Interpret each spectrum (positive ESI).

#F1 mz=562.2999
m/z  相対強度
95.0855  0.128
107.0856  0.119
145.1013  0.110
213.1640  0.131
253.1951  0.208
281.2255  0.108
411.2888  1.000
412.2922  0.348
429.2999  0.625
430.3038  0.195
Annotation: Tentative formulas, best first: C28H45NNaO9+ 0.09. Fragments with one fitting formula: 145.1013 C11H13+, 107.0856 C8H11+, 95.0855 C7H11+. RT 242 s.

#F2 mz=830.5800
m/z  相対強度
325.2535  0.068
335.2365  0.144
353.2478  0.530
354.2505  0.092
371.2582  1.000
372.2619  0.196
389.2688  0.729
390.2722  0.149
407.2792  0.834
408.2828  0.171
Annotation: Tentatively 3-alpha-7-beta-12-keto, CC(CCC(=O)O)C1CCC2C3C(O)CC4CC(O)CCC4(C)C3CC(=O)C12C (C24H38O5, [2M+NH4]+). Another ion of the same compound would help confirm this. Estimated probability 0.53. RT 242 s.
Peak formulas, by exact mass: 325.2535 = C23H33O+; 335.2365 = C24H31O+; 353.2478 = C24H33O2+; 371.2582 = C24H35O3+; 389.2688 = C24H37O4+; 407.2792 = C24H39O5+

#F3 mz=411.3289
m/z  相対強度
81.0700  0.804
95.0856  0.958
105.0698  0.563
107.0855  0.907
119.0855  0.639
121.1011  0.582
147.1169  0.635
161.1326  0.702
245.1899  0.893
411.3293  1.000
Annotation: Fragments with one fitting formula: 161.1326 C12H17+, 147.1169 C11H15+, 121.1011 C9H13+, 119.0855 C9H11+, 107.0855 C8H11+, 105.0698 C8H9+, 95.0856 C7H11+, 81.0700 C6H9+. RT 243 s.

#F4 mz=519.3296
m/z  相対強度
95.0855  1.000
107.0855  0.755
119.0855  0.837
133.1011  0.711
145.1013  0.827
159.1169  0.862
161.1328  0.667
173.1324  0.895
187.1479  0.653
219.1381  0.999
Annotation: Fragments with one fitting formula: 173.1324 C13H17+, 161.1328 C12H17+, 159.1169 C12H15+, 145.1013 C11H13+, 133.1011 C10H13+, 119.0855 C9H11+, 107.0855 C8H11+, 95.0855 C7H11+. RT 245 s.

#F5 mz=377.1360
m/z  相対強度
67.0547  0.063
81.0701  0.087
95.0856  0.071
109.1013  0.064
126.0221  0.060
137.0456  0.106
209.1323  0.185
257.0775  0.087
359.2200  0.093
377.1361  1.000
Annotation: Fragments with one fitting formula: 109.1013 C8H13+, 95.0856 C7H11+, 81.0701 C6H9+, 67.0547 C5H7+. RT 245 s.

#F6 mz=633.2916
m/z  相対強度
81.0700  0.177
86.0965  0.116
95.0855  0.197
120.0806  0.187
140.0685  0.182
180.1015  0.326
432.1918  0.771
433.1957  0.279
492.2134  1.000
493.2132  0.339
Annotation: Fragments with one fitting formula: 120.0806 C8H10N+, 95.0855 C7H11+, 86.0965 C5H12N+, 81.0700 C6H9+. Commonly read as 120.0806 (phenylalanine immonium), though other structures fit. RT 246 s.

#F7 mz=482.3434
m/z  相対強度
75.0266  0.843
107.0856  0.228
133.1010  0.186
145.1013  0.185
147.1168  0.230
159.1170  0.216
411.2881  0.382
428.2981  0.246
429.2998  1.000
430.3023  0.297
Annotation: Fragments with one fitting formula: 159.1170 C12H15+, 147.1168 C11H15+, 145.1013 C11H13+, 133.1010 C10H13+, 107.0856 C8H11+. RT 246 s.

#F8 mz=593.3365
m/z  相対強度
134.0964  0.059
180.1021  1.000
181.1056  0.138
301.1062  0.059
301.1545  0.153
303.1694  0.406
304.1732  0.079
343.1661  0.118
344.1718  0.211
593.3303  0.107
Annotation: Tentatively Urobilinogen, CCC1=C(C)C(Cc2[nH]c(Cc3[nH]c(CC4NC(=O)C(C)=C4CC)c(C)c3CCC(=O)O)c(CCC(=O)O)c2C)NC1=O (C33H44N4O6, [M+H]+). Estimated probability 0.60. RT 247 s.
Candidates for C33H44N4O6 [M+H]+, with the chance of each: Urobilinogen, CCC1=C(C)C(Cc2[nH]c(Cc3[nH]c(CC4NC(=O)C(C)=C4CC)c(C)c3CCC(=O)O)c(CCC(=O)O)c2C)NC1=O (0.60); CCC1=C(C)C(Cc2[nH]c(Cc3[nH]c(CC4NC(=O)C(CC)=C4C)c(C)c3CCC(=O)O)c(CCC(=O)O)c2C)NC1=O (0.06); none of these (0.34)
Peak formulas, by exact mass: 134.0964 = C9H12N+; 180.1021 = C10H14NO2+; 301.1062 = C17H17O5+; 301.1545 = C17H21N2O3+; 303.1694 = C17H23N2O3+; 343.1661 = C19H23N2O4+; 344.1718 = C19H24N2O4+•; 593.3303 = precursor

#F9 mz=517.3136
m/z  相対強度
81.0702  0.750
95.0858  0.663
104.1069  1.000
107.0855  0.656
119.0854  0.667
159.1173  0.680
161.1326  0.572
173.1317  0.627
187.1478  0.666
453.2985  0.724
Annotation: Losses from the precursor: CH2O2 + H2O to 453.2985. Fragments with one fitting formula: 173.1317 C13H17+, 161.1326 C12H17+, 159.1173 C12H15+, 119.0854 C9H11+, 107.0855 C8H11+, 104.1069 C5H14NO+, 95.0858 C7H11+, 81.0702 C6H9+. Commonly read as 104.1069 (choline), though other structures fit. RT 247 s.

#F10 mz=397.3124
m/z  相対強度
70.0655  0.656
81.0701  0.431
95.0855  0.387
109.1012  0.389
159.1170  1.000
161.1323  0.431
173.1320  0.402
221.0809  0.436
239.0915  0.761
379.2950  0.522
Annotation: Fragments with one fitting formula: 173.1320 C13H17+, 161.1323 C12H17+, 159.1170 C12H15+, 109.1012 C8H13+, 95.0855 C7H11+, 81.0701 C6H9+, 70.0655 C4H8N+. Commonly read as 70.0655 (proline immonium), though other structures fit. RT 248 s.

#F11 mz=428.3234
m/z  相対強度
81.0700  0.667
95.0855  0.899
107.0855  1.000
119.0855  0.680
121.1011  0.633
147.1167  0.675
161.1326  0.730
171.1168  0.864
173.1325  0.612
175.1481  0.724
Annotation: Composition C28H43O3+; not identified further. What was isolated is the M+1 isotope of that ion. Estimated probability 0.97. RT 248 s.

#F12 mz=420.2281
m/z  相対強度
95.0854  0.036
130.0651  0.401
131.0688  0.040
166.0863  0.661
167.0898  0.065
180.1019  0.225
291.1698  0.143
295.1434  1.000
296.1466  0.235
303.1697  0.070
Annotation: Ion C25H30N3O3+, likely [M+H]+ of C25H29N3O3; structure open. Estimated probability 0.80. RT 249 s.
Peak formulas, by exact mass: 130.0651 = C9H8N+; 166.0863 = C9H12NO2+; 180.1019 = C10H14NO2+; 291.1698 = C16H23N2O3+; 295.1434 = C18H19N2O2+; 303.1697 = C17H23N2O3+

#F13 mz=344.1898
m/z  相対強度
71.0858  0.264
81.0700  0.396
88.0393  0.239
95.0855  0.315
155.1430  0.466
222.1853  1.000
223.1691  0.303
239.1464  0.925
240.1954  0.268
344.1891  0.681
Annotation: Ion C17H30NO4S+, likely [M+H]+ of C17H29NO4S; structure open. Estimated probability 0.77. RT 249 s.
Peak formulas, by exact mass: 71.0858 = C5H11+; 81.0700 = C6H9+; 88.0393 = C3H6NO2+; 95.0855 = C7H11+; 155.1430 = C10H19O+; 222.1853 = C14H24NO+; 223.1691 = C14H23O2+; 239.1464 = C14H23OS+; 240.1954 = C14H26NO2+; 344.1891 = precursor

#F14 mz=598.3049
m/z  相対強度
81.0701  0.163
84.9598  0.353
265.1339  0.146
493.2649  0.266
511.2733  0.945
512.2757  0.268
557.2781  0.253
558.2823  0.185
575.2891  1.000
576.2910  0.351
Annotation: Fragments with one fitting formula: 81.0701 C6H9+. RT 249 s.

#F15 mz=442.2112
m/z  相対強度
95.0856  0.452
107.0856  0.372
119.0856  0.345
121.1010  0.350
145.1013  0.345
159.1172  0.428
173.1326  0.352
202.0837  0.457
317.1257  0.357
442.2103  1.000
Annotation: Tentative composition C25H29N3NaO3+. Estimated probability 0.54. RT 250 s.
Peak formulas, by exact mass: 95.0856 = C7H11+; 107.0856 = C8H11+; 119.0856 = C9H11+; 121.1010 = C9H13+; 145.1013 = C11H13+; 159.1172 = C12H15+; 173.1326 = C13H17+; 202.0837 = C10H13NNaO2+; 317.1257 = C18H18N2NaO2+; 442.2103 = precursor

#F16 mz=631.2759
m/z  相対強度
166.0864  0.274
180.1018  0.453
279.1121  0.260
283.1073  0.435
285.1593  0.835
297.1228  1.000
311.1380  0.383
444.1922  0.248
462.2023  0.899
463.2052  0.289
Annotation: Not annotated. RT 251 s.

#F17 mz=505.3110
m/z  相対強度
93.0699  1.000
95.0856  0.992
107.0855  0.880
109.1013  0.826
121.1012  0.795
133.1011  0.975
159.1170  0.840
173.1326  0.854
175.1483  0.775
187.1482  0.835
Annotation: Tentative formulas, best first: C24H45N2O9+ 0.36. Fragments with one fitting formula: 173.1326 C13H17+, 159.1170 C12H15+, 133.1011 C10H13+, 121.1012 C9H13+, 109.1013 C8H13+, 107.0855 C8H11+, 95.0856 C7H11+, 93.0699 C7H9+. RT 252 s.

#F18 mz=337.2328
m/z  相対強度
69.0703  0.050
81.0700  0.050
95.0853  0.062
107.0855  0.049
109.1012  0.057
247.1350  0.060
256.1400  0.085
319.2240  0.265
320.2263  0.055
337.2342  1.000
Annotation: Ion C18H34NaO4+, likely [M+Na]+ of C18H34O4; structure open. Estimated probability 0.71. RT 252 s.
Peak formulas, by exact mass: 69.0703 = C5H9+; 81.0700 = C6H9+; 95.0853 = C7H11+; 107.0855 = C8H11+; 109.1012 = C8H13+; 319.2240 = C18H32NaO3+ (loss of H2O); 337.2342 = precursor

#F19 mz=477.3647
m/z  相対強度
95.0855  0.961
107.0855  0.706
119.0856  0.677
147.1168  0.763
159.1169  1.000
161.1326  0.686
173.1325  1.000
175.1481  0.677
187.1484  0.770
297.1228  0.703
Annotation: Tentative composition C26H50N2NaO4+. Another ion of the same compound would help confirm this. Estimated probability 0.65. RT 252 s.
Peak formulas, by exact mass: 95.0855 = C7H11+; 107.0855 = C8H11+; 119.0856 = C9H11+; 147.1168 = C11H15+; 159.1169 = C12H15+; 161.1326 = C12H17+; 173.1325 = C13H17+; 175.1481 = C13H19+; 187.1484 = C14H19+

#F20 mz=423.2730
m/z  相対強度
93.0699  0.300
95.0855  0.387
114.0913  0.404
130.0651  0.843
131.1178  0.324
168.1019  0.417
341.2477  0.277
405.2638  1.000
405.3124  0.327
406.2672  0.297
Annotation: Tentative formulas, best first: C25H35N4O2+ 0.09. Losses from the precursor: H2O to 405.2638. Fragments with one fitting formula: 131.1178 C6H15N2O+, 130.0651 C9H8N+, 114.0913 C6H12NO+, 95.0855 C7H11+, 93.0699 C7H9+. Commonly read as 130.0651 (indole methylene), though other structures fit. RT 253 s.

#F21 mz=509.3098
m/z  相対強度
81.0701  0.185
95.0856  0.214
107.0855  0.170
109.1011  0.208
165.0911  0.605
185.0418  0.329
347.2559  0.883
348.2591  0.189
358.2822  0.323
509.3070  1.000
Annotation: Ion C26H46NaO8+, likely [M+Na]+ of C26H46O8; structure open. Estimated probability 0.89. RT 253 s.
Peak formulas, by exact mass: 81.0701 = C6H9+; 95.0856 = C7H11+; 107.0855 = C8H11+; 109.1011 = C8H13+; 165.0911 = C10H13O2+; 185.0418 = C6H10NaO5+; 347.2559 = C20H36NaO3+; 509.3070 = precursor

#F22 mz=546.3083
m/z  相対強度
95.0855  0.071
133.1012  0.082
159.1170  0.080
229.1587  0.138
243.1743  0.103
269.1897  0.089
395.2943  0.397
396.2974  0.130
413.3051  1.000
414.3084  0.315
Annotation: Tentative composition C27H48NO8S+. RT 253 s.

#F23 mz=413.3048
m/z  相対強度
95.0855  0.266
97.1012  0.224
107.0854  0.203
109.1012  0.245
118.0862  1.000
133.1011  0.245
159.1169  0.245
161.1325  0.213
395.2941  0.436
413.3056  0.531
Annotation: Composition C27H41O3+; not identified further. Estimated probability 0.92. RT 254 s.
Candidates for C27H40O3 [M+H]+, with the chance of each: Calcipotriol, C=C1C(=CC=C2CCCC3(C)C2CCC3C(C)C=CC(O)C2CC2)CC(O)CC1O (0.10); none of these (0.90)
Peak formulas, by exact mass: 95.0855 = C7H11+; 97.1012 = C7H13+; 107.0854 = C8H11+; 109.1012 = C8H13+; 133.1011 = C10H13+; 159.1169 = C12H15+; 161.1325 = C12H17+; 395.2941 = C27H39O2+ (loss of H2O); 413.3056 = precursor

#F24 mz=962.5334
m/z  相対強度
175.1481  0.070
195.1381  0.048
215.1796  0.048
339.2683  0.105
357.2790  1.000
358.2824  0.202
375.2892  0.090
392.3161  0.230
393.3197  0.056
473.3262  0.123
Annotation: Tentatively Ursodeoxycholic acid 3-sulfate, CC(CCC(=O)O)C1CCC2C3C(O)CC4CC(OS(=O)(=O)O)CCC4(C)C3CCC12C or a related isomer (C24H40O7S, [2M+NH4]+). Another ion of the same compound would help confirm this. Estimated probability 0.69. RT 254 s.
Peak formulas, by exact mass: 175.1481 = C13H19+; 195.1381 = C12H19O2+; 215.1796 = C16H23+; 339.2683 = C24H35O+; 357.2790 = C24H37O2+; 375.2892 = C24H39O3+; 392.3161 = C24H42NO3+

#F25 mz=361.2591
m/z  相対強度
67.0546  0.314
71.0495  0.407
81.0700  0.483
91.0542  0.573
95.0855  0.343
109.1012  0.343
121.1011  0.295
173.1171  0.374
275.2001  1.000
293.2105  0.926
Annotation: A weak lead: FA 18:1;O4 methyl ester, C19H36O6, [M+H]+. Estimated probability 0.58. RT 258 s.
Peak formulas, by exact mass: 67.0546 = C5H7+; 71.0495 = C4H7O+; 81.0700 = C6H9+; 91.0542 = C7H7+; 95.0855 = C7H11+; 109.1012 = C8H13+; 121.1011 = C9H13+; 173.1171 = C9H17O3+; 275.2001 = C18H27O2+ (loss of CH10O4); 293.2105 = C18H29O3+ (loss of CH8O3)

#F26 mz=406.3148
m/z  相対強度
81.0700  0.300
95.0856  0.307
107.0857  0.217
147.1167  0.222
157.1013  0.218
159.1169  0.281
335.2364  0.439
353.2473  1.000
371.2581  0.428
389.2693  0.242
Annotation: Fragments with one fitting formula: 159.1169 C12H15+, 157.1013 C12H13+, 147.1167 C11H15+, 107.0857 C8H11+, 95.0856 C7H11+, 81.0700 C6H9+. RT 259 s.

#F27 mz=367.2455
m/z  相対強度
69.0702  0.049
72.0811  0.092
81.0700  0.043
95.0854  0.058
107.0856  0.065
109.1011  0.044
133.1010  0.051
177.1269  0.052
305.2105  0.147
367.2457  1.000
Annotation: Fragments with one fitting formula: 133.1010 C10H13+, 109.1011 C8H13+, 107.0856 C8H11+, 95.0854 C7H11+, 81.0700 C6H9+, 72.0811 C4H10N+, 69.0702 C5H9+. RT 259 s.

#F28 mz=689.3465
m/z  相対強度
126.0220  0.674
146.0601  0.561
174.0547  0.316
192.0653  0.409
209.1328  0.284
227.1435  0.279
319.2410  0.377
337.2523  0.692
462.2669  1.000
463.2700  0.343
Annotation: Unknown. RT 260 s.

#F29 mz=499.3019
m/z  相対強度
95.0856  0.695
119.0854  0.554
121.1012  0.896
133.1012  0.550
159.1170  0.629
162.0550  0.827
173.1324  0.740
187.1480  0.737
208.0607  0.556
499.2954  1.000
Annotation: Fragments with one fitting formula: 173.1324 C13H17+, 159.1170 C12H15+, 133.1012 C10H13+, 121.1012 C9H13+, 119.0854 C9H11+, 95.0856 C7H11+. RT 260 s.

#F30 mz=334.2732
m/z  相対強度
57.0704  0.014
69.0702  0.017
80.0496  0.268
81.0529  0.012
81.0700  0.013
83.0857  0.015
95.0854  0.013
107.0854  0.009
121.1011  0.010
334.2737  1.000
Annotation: [M]+ of C21H36NO2; probably 16-pyridin-1-ium-1-ylhexadecanoic acid, O=C(O)CCCCCCCCCCCCCCC[n+]1ccccc1 or a near isomer. Estimated probability 0.72. RT 261 s.
Candidates for C21H36NO2 [M]+, with the chance of each: 16-pyridin-1-ium-1-ylhexadecanoic acid, O=C(O)CCCCCCCCCCCCCCC[n+]1ccccc1 (0.72); none of these (0.28)
Peak formulas, by exact mass: 57.0704 = C4H9+; 69.0702 = C5H9+; 80.0496 = C5H6N+; 81.0700 = C6H9+; 83.0857 = C6H11+; 95.0854 = C7H11+; 334.2737 = precursor

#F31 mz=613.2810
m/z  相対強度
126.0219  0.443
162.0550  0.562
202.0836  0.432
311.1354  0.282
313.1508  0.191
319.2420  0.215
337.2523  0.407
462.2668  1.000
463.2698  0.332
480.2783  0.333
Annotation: Tentatively 3-Sulfocholyltaurine, CC(CCC(=O)NCCS(=O)(=O)O)C1CCC2C3C(O)CC4CC(OS(=O)(=O)O)CCC4(C)C3CC(O)C12C or a related isomer (C26H45NO10S2, [M+NH4]+). Likely class: Steroids and steroid derivatives. Estimated probability 0.51. RT 261 s.
Candidates for C26H45NO10S2 [M+NH4]+, with the chance of each: 3-Sulfocholyltaurine, CC(CCC(=O)NCCS(=O)(=O)O)C1CCC2C3C(O)CC4CC(OS(=O)(=O)O)CCC4(C)C3CC(O)C12C (0.10); CC(CCC(=O)NCCS(=O)(=O)O)C1CCC2C3C(OS(=O)(=O)O)CC4CC(O)CCC4(C)C3CC(O)C12C (0.04); none of these (0.86)
Peak formulas, by exact mass: 126.0219 = C2H8NO3S+; 162.0550 = C9H8NO2+; 311.1354 = C13H27O4S2+; 480.2783 = C22H42NO10+

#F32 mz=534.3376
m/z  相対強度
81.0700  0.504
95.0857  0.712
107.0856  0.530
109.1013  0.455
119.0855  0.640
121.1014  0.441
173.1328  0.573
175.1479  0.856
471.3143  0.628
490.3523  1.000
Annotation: Fragments with one fitting formula: 173.1328 C13H17+, 121.1014 C9H13+, 119.0855 C9H11+, 109.1013 C8H13+, 107.0856 C8H11+, 95.0857 C7H11+, 81.0700 C6H9+. RT 262 s.

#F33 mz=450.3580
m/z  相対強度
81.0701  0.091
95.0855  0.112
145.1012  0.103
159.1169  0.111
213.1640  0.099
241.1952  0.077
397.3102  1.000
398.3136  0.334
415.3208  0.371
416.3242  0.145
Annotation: Ion C27H48NO4+, likely [M+NH4]+ of C27H44O4; structure open. Estimated probability 0.90. RT 262 s.
Candidates for C27H44O4 [M+NH4]+, with the chance of each: 3beta,7alpha-Dihydroxy-5-cholestenoate, CC(CCCC(C)C1CCC2C3C(O)C=C4CC(O)CCC4(C)C3CCC12C)C(=O)O (0.17); CC(CCCC(C)C1CCC2C3=CCC4CC(O)CCC4(C)C3CC(O)C21C)C(=O)O (in silico) (0.03); none of these (0.80)
Peak formulas, by exact mass: 81.0701 = C6H9+; 95.0855 = C7H11+; 145.1012 = C11H13+; 159.1169 = C12H15+; 213.1640 = C16H21+; 241.1952 = C18H25+; 397.3102 = C27H41O2+ (loss of 2 H2O + NH3); 415.3208 = C27H43O3+ (loss of H2O + NH3)

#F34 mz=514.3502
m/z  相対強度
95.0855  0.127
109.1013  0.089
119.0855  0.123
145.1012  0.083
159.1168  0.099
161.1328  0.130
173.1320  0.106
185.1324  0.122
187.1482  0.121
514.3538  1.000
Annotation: Tentative composition C31H48NO5+. A better scan would help confirm this. Estimated probability 0.69. RT 263 s.
Peak formulas, by exact mass: 95.0855 = C7H11+; 109.1013 = C8H13+; 119.0855 = C9H11+; 145.1012 = C11H13+; 159.1168 = C12H15+; 161.1328 = C12H17+; 173.1320 = C13H17+; 185.1324 = C14H17+; 187.1482 = C14H19+; 514.3538 = precursor

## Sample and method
Organism or sample type: Mus musculus
MS platform: Q Exactive
Preparation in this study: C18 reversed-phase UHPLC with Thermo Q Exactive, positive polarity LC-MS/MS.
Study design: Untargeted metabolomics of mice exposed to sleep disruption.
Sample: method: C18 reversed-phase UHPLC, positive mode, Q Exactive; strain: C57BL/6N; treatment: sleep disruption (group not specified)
Project: ONR MouseStudy
